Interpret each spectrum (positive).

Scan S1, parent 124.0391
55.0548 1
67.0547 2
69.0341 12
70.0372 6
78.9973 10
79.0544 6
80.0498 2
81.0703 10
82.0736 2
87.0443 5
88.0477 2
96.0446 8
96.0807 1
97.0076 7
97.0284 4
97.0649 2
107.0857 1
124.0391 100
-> Ion formula probably C6H6NO2+. This spectrum alone may not be enough to confirm it. Elutes at 2.5 min.

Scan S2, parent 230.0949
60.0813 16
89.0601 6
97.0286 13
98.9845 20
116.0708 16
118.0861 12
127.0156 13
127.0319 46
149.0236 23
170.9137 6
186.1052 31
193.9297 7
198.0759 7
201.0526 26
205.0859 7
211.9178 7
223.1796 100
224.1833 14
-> Ion formula C9H16N3O2S+; adduct and structure open. This scan alone may not settle the call. Some main peaks are unassigned, so the spectrum may be mixed. Elutes at 2.6 min.

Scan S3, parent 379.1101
87.0424 4
90.0190 5 C2H4NO3+
100.1121 6 C6H14N+
108.0512 5
113.9316 6
156.0267 25 C4H7NNaO4+
216.0879 10 C10H13N2NaO2+•
218.0791 8 C10H13NNaO3+
228.7993 5
254.0344 6
264.0842 100 C11H15NNaO5+
280.9490 5
286.0942 5
326.1230 5 C15H20NO7+
379.1110 8 C15H20N2NaO8+ precursor
-> C15H20N2NaO8+; most likely C15H20N2O8 as [M+Na]+. No structure assigned. Another ion of the same compound would help confirm this. (p = 0.75). Elutes at 3.0 min.

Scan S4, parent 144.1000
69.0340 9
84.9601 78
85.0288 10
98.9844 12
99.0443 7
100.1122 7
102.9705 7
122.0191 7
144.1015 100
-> Ion formula probably C7H14NO2+. Elutes at 3.3 min.

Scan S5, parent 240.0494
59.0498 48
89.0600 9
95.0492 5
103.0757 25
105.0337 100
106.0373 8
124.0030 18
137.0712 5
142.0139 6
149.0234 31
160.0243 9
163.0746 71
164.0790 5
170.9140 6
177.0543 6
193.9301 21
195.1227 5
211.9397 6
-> Ion formula probably C10H10NO6+. Elutes at 3.5 min.

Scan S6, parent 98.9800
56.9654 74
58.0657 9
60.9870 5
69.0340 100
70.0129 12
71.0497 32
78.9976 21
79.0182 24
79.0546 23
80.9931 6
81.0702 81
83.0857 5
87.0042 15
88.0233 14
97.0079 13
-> Formula: undetermined. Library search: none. Elutes at 3.8 min.

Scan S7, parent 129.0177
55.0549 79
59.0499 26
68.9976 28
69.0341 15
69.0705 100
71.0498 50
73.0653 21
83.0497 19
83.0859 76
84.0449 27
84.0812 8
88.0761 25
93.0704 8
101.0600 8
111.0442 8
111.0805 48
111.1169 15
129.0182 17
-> Ion formula C5H5O4+; adduct and structure open. Possibly formed in the source. Some main peaks are unassigned, so the spectrum may be mixed. Elutes at 4.2 min.

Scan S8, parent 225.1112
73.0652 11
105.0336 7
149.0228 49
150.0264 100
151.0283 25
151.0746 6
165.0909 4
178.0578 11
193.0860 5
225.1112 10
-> Ion formula probably C12H17O4+. Another ion of the same compound would help confirm this. Some main peaks are unassigned, so the spectrum may be mixed. Elutes at 6.9 min.

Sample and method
Organisms in the study include: Bacteria, Fungi
Instrument: Q Exactive Plus
Preparation in this study: Swabs preserved in 50% ethanol; HPLC-MS/MS on Q Exactive, XBridge BEH Shield RP18 column, water/acetonitrile with 0.1% formic acid, positive mode, HCD MS2; Compound Discoverer processing.
This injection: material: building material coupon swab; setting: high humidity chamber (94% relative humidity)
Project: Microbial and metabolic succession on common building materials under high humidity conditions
Tags: metabolomics, built environment
